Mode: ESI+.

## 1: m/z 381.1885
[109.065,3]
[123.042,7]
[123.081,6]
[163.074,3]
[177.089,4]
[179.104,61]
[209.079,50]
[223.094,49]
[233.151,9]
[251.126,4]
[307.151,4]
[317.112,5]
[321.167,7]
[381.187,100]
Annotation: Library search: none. No formula scored well. Precursor loses C2H4O2 to 321.167. By mass alone: 123.081 C8H11O+, 109.065 C7H9O+. It comes off at 7.0 min.

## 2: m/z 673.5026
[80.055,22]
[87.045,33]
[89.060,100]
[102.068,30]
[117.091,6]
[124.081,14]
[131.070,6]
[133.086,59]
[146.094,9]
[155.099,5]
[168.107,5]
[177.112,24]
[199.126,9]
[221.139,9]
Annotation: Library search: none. No formula scored well. By mass alone: 133.086 C6H13O3+, 131.070 C6H11O3+, 117.091 C6H13O2+, 89.060 C4H9O2+, 87.045 C4H7O2+. Commonly read as 133.086 (polyethylene glycol unit), 89.060 (polyethylene glycol unit), though other structures fit. It comes off at 9.4 min.

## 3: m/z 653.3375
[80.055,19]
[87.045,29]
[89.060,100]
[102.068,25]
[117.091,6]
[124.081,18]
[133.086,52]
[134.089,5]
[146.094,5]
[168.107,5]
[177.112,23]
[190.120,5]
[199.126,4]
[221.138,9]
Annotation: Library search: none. No formula scored well. By mass alone: 133.086 C6H13O3+, 117.091 C6H13O2+, 89.060 C4H9O2+, 87.045 C4H7O2+. Commonly read as 133.086 (polyethylene glycol unit), 89.060 (polyethylene glycol unit), though other structures fit. It comes off at 9.4 min.

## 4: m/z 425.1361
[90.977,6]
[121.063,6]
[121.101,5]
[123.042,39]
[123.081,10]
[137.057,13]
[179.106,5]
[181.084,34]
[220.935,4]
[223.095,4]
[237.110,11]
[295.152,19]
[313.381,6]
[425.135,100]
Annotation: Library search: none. No formula scored well. By mass alone: 123.081 C8H11O+, 121.101 C9H13+. It comes off at 9.0 min.

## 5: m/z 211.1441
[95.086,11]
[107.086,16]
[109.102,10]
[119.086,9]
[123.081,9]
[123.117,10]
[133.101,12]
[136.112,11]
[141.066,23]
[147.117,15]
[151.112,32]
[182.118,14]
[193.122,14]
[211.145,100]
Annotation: Best ion formula, uncertain: C11H19N2O2+. Estimated probability 0.81. It comes off at 7.1 min.
Assigned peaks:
- 95.086 = C7H11+
- 107.086 = C8H11+
- 109.102 = C8H13+
- 119.086 = C9H11+ (C2H8N2O2 lost)
- 123.081 = C8H11O+ (C3H8N2O lost)
- 123.117 = C9H15+ (C2H4N2O2 lost)
- 133.101 = C10H13+ (CH6N2O2 lost)
- 136.112 = C9H14N+ (C2H5NO2 lost)
- 141.066 = C6H9N2O2+ (C5H10 lost)
- 151.112 = C10H15O+ (CH4N2O lost)
- 182.118 = C10H16NO2+ (CH3N lost)
- 211.145 = precursor

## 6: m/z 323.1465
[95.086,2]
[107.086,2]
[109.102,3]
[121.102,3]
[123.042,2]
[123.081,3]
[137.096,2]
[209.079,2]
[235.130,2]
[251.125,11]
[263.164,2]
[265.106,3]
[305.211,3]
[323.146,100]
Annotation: Ion formula C15H24NaO6+; adduct and structure open. Estimated probability 0.91. It comes off at 9.4 min.
Assigned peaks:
- 95.086 = C7H11+
- 107.086 = C8H11+
- 109.102 = C8H13+
- 121.102 = C9H13+
- 123.042 = C5H8NaO2+
- 123.081 = C8H11O+
- 137.096 = C9H13O+
- 209.079 = C9H14NaO4+
- 235.130 = C12H20NaO3+ (C3H4O3 lost)
- 265.106 = C12H18NaO5+ (C3H6O lost)
- 323.146 = precursor

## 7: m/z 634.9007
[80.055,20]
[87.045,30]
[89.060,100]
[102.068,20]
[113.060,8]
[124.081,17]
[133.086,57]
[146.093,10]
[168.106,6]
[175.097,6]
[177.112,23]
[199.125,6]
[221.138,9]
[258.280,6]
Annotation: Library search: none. No formula scored well. By mass alone: 133.086 C6H13O3+, 113.060 C6H9O2+, 89.060 C4H9O2+. Commonly read as 133.086 (polyethylene glycol unit), 89.060 (polyethylene glycol unit), though other structures fit. It comes off at 9.5 min.

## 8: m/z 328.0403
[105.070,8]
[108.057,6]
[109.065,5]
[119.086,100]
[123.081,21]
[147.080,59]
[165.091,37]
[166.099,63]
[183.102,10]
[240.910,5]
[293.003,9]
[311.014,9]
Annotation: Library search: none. Candidate ion formulas, none certain: C14H15ClNO4S+ (score 0.45, explains 81%). By mass alone: 123.081 C8H11O+, 119.086 C9H11+, 109.065 C7H9O+, 105.070 C8H9+. It comes off at 6.7 min.

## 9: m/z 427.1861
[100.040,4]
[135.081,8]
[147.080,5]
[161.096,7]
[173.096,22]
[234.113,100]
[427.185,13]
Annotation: [M+H]+ of C23H26N2O6; best candidate, uncertain: CC(C)(c1ccc(OCC2CNC(=O)O2)cc1)c1ccc(OCC2CNC(=O)O2)cc1. Estimated probability 0.56. It comes off at 8.1 min.
Assigned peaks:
- 100.040 = C4H6NO2+
- 135.081 = C9H11O+
- 147.080 = C10H11O+
- 161.096 = C11H13O+
- 173.096 = C12H13O+
- 234.113 = C13H16NO3+
- 427.185 = precursor
Ranked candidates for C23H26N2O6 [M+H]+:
- 0.56 CC(C)(c1ccc(OCC2CNC(=O)O2)cc1)c1ccc(OCC2CNC(=O)O2)cc1
- 0.44 none of these

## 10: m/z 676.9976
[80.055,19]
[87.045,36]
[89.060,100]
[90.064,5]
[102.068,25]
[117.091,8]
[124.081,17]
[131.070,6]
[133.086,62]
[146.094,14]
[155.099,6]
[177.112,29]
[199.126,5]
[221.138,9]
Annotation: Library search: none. No formula scored well. By mass alone: 133.086 C6H13O3+, 131.070 C6H11O3+, 117.091 C6H13O2+, 89.060 C4H9O2+, 87.045 C4H7O2+. Commonly read as 133.086 (polyethylene glycol unit), 89.060 (polyethylene glycol unit), though other structures fit. It comes off at 9.4 min.

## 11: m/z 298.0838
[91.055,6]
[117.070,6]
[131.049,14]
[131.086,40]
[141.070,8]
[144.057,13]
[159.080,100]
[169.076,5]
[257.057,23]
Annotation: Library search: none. Candidate ion formulas, none certain: C13H17NO5P+ (score 0.13, explains 87%); C18H13NNaO2+ (score 0.09, explains 87%). By mass alone: 159.080 C11H11O+, 141.070 C11H9+, 131.086 C10H11+, 131.049 C9H7O+, 117.070 C9H9+, 91.055 C7H7+. It comes off at 7.3 min.

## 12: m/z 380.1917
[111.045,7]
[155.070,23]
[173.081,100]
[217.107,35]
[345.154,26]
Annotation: Likely O=C(O)CCCCC(=O)OCCOCCOC(=O)CCCCC(=O)O (C16H26O9, [M+NH4]+). Class: Carboxylic acids and derivatives. Estimated probability 0.79. It comes off at 5.7 min.
Assigned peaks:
- 111.045 = C6H7O2+
- 155.070 = C8H11O3+
- 173.081 = C8H13O4+
- 217.107 = C10H17O5+
- 345.154 = C16H25O8+ (H2O + NH3 lost)
Ranked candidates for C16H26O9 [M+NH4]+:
- 0.79 O=C(O)CCCCC(=O)OCCOCCOC(=O)CCCCC(=O)O
- 0.21 none of these

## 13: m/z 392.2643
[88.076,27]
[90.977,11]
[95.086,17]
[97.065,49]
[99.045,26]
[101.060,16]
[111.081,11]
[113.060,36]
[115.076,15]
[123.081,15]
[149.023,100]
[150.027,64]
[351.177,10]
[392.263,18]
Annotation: Best ion formula, uncertain: C19H38NO7+. Another ion of the same compound would help confirm this. Estimated probability 0.79. It comes off at 7.3 min.
Assigned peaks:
- 88.076 = C4H10NO+
- 95.086 = C7H11+
- 97.065 = C6H9O+
- 99.045 = C5H7O2+
- 101.060 = C5H9O2+
- 111.081 = C7H11O+
- 113.060 = C6H9O2+
- 115.076 = C6H11O2+
- 123.081 = C8H11O+
- 149.023 = C8H5O3+
- 392.263 = precursor

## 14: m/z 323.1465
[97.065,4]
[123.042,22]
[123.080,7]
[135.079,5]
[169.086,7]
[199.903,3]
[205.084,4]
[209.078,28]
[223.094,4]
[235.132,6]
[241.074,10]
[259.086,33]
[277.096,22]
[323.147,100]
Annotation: C15H24NaO6+; most likely C15H24O6 as [M+Na]+. No structure assigned. Estimated probability 0.79. It comes off at 6.3 min.
Assigned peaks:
- 97.065 = C6H9O+
- 123.042 = C5H8NaO2+
- 123.080 = C8H11O+
- 135.079 = C7H12NaO+
- 169.086 = C9H13O3+
- 205.084 = C10H14NaO3+
- 209.078 = C9H14NaO4+
- 223.094 = C10H16NaO4+
- 235.132 = C12H20NaO3+ (C3H4O3 lost)
- 323.147 = precursor

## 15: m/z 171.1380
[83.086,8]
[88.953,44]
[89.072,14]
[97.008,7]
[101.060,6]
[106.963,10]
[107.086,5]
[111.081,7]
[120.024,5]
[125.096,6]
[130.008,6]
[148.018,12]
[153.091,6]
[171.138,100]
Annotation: C10H19O2+; most likely C10H18O2 as [M+H]+. No structure assigned. It comes off at 8.6 min.

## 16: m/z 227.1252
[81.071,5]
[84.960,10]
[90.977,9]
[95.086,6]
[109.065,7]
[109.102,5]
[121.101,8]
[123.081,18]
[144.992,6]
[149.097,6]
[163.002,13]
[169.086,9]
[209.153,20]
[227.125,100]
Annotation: Best ion formula, uncertain: C10H20NaO4+. The call may need more than this one scan. It comes off at 7.3 min.

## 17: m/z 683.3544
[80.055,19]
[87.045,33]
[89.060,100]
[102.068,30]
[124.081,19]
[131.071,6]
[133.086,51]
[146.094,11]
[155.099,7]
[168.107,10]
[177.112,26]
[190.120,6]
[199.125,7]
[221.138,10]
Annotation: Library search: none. No formula scored well. By mass alone: 133.086 C6H13O3+, 131.071 C6H11O3+, 89.060 C4H9O2+, 87.045 C4H7O2+. Commonly read as 133.086 (polyethylene glycol unit), 89.060 (polyethylene glycol unit), though other structures fit. It comes off at 9.5 min.

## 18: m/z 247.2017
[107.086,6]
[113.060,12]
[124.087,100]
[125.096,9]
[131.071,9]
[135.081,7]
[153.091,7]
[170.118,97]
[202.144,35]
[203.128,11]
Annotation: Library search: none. No formula scored well. Precursor loses C2H7N to 202.144. By mass alone: 131.071 C6H11O3+, 125.096 C8H13O+. It comes off at 5.6 min.

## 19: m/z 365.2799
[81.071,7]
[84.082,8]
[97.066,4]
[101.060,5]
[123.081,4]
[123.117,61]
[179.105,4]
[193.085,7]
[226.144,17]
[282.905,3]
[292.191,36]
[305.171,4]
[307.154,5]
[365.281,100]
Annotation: C21H37N2O3+; most likely C21H36N2O3 as [M+H]+. No structure assigned. Estimated probability 0.80. It comes off at 7.3 min.
Assigned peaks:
- 81.071 = C6H9+
- 84.082 = C5H10N+
- 97.066 = C6H9O+
- 101.060 = C5H9O2+
- 123.081 = C8H11O+
- 123.117 = C9H15+
- 226.144 = C12H20NO3+
- 292.191 = C17H26NO3+ (C4H11N lost)
- 365.281 = precursor

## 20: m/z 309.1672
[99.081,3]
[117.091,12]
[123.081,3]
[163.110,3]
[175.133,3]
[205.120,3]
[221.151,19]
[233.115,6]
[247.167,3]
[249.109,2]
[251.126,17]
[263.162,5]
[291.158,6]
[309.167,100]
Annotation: Best ion formula, uncertain: C15H26NaO5+. Estimated probability 0.65. It comes off at 5.6 min.
Assigned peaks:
- 99.081 = C6H11O+
- 117.091 = C6H13O2+
- 123.081 = C8H11O+
- 163.110 = C9H16NaO+
- 175.133 = C9H19O3+
- 205.120 = C11H18NaO2+
- 221.151 = C12H22NaO2+ (C3H4O3 lost)
- 233.115 = C12H18NaO3+ (C3H8O2 lost)
- 247.167 = C14H24NaO2+ (CH2O3 lost)
- 251.126 = C12H20NaO4+ (C3H6O lost)
- 263.162 = C14H24NaO3+ (CH2O2 lost)
- 291.158 = C15H24NaO4+ (H2O lost)
- 309.167 = precursor

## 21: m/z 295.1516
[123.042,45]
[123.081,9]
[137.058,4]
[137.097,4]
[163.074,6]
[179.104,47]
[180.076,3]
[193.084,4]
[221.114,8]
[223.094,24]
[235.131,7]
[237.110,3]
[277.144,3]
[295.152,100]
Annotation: [M+H]+ of C12H18N6O3; best candidate, uncertain: Puromycin aminonucleoside, CN(C)c1ncnc2c1ncn2C1OC(CO)C(N)C1O. The call may need more than this one scan. Estimated probability 0.52. It comes off at 6.4 min.
Assigned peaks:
- 123.081 = C8H11O+
- 163.074 = C6H7N6+
- 179.104 = C7H11N6+
- 193.084 = C7H9N6O+
- 223.094 = C8H11N6O2+ (C4H8O lost)
- 235.131 = C10H15N6O+ (C2H4O2 lost)
- 237.110 = C9H13N6O2+ (C3H6O lost)
- 295.152 = precursor
Ranked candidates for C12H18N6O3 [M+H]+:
- 0.52 Puromycin aminonucleoside, CN(C)c1ncnc2c1ncn2C1OC(CO)C(N)C1O
- 0.03 CN(C)c1ncnc2c1ncn2C1OC(CO)C(O)C1N
- 0.45 none of these

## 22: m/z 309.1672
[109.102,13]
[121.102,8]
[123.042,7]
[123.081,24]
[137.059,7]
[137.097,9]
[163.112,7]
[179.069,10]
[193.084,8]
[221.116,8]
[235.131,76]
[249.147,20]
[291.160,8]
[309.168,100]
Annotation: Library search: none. Candidate ion formulas, none certain: C15H26NaO5+ (score 0.37, explains 82%). Precursor loses C2H4O2 to 249.147. By mass alone: 137.097 C9H13O+, 123.081 C8H11O+, 121.102 C9H13+. It comes off at 7.6 min.

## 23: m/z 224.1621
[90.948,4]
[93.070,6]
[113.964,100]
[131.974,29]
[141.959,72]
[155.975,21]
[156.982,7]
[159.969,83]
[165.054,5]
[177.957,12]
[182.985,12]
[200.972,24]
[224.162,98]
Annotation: Likely inorganic or metal-containing ion. Estimated probability 0.80. It comes off at 6.0 min.

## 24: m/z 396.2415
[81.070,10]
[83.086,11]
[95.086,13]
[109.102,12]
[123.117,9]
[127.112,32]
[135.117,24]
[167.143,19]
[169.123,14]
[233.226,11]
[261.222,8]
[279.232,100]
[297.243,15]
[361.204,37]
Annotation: C18H38NO6S+; most likely C18H34O6S as [M+NH4]+. No structure assigned. Estimated probability 0.78. It comes off at 8.0 min.
Assigned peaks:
- 81.070 = C6H9+
- 83.086 = C6H11+
- 95.086 = C7H11+
- 109.102 = C8H13+
- 123.117 = C9H15+
- 127.112 = C8H15O+
- 135.117 = C10H15+
- 167.143 = C11H19O+
- 169.123 = C10H17O2+
- 233.226 = C17H29+
- 297.243 = C18H33O3+ (H5NO3S lost)
- 361.204 = C18H33O5S+ (H2O + NH3 lost)
Ranked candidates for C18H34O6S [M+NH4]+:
- 0.04 9-(3-heptyloxiran-2-yl)-9-sulfononanoic acid, CCCCCCCC1OC1C(CCCCCCCC(=O)O)S(=O)(=O)O
- 0.04 CCCCCCCC(=O)CC(CCCCCCCC(=O)O)S(=O)(=O)O (in silico)
- 0.03 CCCCCCCC(=O)C(CCCCCCCCC(=O)O)S(=O)(=O)O (in silico)
- 0.89 none of these

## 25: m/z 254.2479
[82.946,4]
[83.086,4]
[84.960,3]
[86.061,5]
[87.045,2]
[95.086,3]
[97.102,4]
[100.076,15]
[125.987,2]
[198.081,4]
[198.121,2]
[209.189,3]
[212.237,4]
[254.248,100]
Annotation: C16H32NO+; most likely C16H31NO as [M+H]+. No structure assigned. Estimated probability 0.72. It comes off at 9.2 min.
Assigned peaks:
- 83.086 = C6H11+
- 86.061 = C4H8NO+
- 95.086 = C7H11+
- 97.102 = C7H13+
- 100.076 = C5H10NO+
- 212.237 = C14H30N+ (C2H2O lost)
- 254.248 = precursor

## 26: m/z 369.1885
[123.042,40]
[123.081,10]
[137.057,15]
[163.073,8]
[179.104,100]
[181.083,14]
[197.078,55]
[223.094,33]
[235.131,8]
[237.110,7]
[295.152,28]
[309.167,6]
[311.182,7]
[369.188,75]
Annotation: C17H30NaO7+; most likely C17H30O7 as [M+Na]+. No structure assigned. Estimated probability 0.82. It comes off at 6.2 min.
Assigned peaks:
- 123.042 = C5H8NaO2+
- 123.081 = C8H11O+
- 137.057 = C6H10NaO2+
- 163.073 = C8H12NaO2+
- 179.104 = C9H16NaO2+
- 197.078 = C8H14NaO4+
- 223.094 = C10H16NaO4+
- 235.131 = C12H20NaO3+
- 237.110 = C11H18NaO4+
- 295.152 = C14H24NaO5+ (C3H6O2 lost)
- 309.167 = C15H26NaO5+ (C2H4O2 lost)
- 369.188 = precursor

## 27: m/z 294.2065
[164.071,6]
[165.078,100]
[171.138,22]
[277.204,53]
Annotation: C17H28NO3+; most likely C17H27NO3 as [M+H]+. No structure assigned. Estimated probability 0.89. It comes off at 8.7 min.
Assigned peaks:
- 164.071 = C9H10NO2+
- 165.078 = C9H11NO2+•
- 171.138 = C10H19O2+
- 277.204 = C17H27NO2+•

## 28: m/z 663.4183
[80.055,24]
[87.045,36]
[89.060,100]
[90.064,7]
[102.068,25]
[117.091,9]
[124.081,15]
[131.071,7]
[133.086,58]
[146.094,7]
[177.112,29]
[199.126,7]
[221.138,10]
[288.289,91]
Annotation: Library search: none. No formula scored well. By mass alone: 133.086 C6H13O3+, 131.071 C6H11O3+, 117.091 C6H13O2+, 89.060 C4H9O2+, 87.045 C4H7O2+. Commonly read as 133.086 (polyethylene glycol unit), 89.060 (polyethylene glycol unit), though other structures fit. It comes off at 9.4 min.

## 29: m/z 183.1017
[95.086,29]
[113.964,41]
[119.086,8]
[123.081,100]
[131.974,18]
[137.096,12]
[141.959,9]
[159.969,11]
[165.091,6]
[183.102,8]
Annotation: C10H15O3+; most likely C10H14O3 as [M+H]+. No structure assigned. Estimated probability 0.79. It comes off at 6.7 min.
Assigned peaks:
- 95.086 = C7H11+ (C3H4O3 lost)
- 119.086 = C9H11+ (CH2O2 + H2O lost)
- 123.081 = C8H11O+ (C2H4O2 lost)
- 137.096 = C9H13O+ (CH2O2 lost)
- 165.091 = C10H13O2+ (H2O lost)
- 183.102 = precursor

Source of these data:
Source: Pseudo-nitzschia cuspidata
Acquired on: Q Exactive
Extract: 20% methanol
Method: Q Exactive, positive mode, top5 DDA
Material: cell extract
Project: Pseudonitzschia Cell Extracts 191228
Accession: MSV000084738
